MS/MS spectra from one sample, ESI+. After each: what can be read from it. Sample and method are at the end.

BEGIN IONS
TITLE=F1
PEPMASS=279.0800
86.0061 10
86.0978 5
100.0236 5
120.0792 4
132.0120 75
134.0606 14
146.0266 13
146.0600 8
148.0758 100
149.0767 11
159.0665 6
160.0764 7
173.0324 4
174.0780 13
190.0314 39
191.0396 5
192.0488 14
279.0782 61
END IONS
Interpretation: Tentatively O=C(O)C1CSC(Cc2c[nH]c3ccc(O)cc23)N1 (C13H14N2O3S, [M+H]+). RT 1.8 min.
Structure candidates for C13H14N2O3S [M+H]+, most likely first: O=C(O)C1CSC(Cc2c[nH]c3ccc(O)cc23)N1, p=67%; none of these, p=33%
Annotated peaks: m/z 279.0782 C13H15N2O3S+ precursor; m/z 190.0314 C10H8NOS+ loss of C3H7NO2; m/z 174.0780 C10H10N2O+•; m/z 148.0758 C9H10NO+; m/z 146.0600 C9H8NO+; m/z 146.0266 C5H8NO2S+; m/z 134.0606 C8H8NO+; m/z 132.0120 C4H6NO2S+; m/z 120.0792 C8H10N+; m/z 86.0061 C3H4NS+

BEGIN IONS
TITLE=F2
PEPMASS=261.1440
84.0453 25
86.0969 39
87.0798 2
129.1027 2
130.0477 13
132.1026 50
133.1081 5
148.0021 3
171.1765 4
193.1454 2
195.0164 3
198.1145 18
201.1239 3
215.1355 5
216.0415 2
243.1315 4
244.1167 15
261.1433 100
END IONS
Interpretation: [M+H]+ of C11H20N2O5; a weak lead is gamma-Glutamylleucine, CC(C)CC(NC(=O)CCC(N)C(=O)O)C(=O)O or something close to it. A better scan would help confirm this. RT 1.8 min.
Structure candidates for C11H20N2O5 [M+H]+, most likely first: gamma-Glutamylleucine, CC(C)CC(NC(=O)CCC(N)C(=O)O)C(=O)O, p=39%; gamma-Glu-Ile, CCC(C)C(NC(=O)CCC(N)C(=O)O)C(=O)O, p=15%; 2-[[(4S)-4-amino-4-carboxybutanoyl]amino]hexanoic acid, CCCCC(NC(=O)CCC(N)C(=O)O)C(=O)O, p=3%; Glu-Leu, CC(C)CC(NC(=O)C(N)CCC(=O)O)C(=O)O, p=3%; none of these, p=40%
Annotated peaks: m/z 261.1433 C11H21N2O5+ precursor; m/z 244.1167 C11H18NO5+ loss of NH3; m/z 243.1315 C11H19N2O4+ loss of H2O; m/z 201.1239 C9H17N2O3+ loss of C2H4O2; m/z 132.1026 C6H14NO2+; m/z 129.1027 C6H13N2O+; m/z 87.0798 C5H11O+; m/z 86.0969 C5H12N+

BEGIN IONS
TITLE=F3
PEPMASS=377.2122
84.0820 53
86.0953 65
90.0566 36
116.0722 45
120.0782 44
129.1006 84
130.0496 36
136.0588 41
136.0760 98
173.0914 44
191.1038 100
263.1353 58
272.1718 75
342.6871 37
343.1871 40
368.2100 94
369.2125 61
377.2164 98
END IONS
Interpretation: By mass alone: 136.0760 C8H10NO+, 130.0496 C5H8NO3+, 86.0953 C5H12N+. RT 1.9 min.

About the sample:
Source: Mus musculus
Instrument: maXis
Sample: health: autism spectrum disorder model
Dataset: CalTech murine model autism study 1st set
